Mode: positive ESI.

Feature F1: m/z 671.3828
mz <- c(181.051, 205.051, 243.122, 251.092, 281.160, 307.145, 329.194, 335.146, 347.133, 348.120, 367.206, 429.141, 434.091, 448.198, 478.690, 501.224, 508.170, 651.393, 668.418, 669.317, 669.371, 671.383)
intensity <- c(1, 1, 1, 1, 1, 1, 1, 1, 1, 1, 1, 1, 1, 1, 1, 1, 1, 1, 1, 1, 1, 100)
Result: Tentative composition C29H60NaO15+. Another ion of the same compound would help confirm this. Elutes at 179 s.

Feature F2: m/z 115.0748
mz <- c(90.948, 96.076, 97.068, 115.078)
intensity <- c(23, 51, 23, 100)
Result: Tentative composition C6H11O2+. May be an in-source fragment. Elutes at 81 s.

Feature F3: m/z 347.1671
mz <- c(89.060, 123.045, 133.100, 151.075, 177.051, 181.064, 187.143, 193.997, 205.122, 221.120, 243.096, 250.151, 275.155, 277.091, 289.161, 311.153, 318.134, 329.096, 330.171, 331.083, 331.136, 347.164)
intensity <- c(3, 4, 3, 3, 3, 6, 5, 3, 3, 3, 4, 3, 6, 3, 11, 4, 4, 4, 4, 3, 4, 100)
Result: Small ions: 123.045 C7H7O2+, 89.060 C4H9O2+. Commonly read as 89.060 (polyethylene glycol unit), though other structures fit. No formula scored well. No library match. Elutes at 146 s.
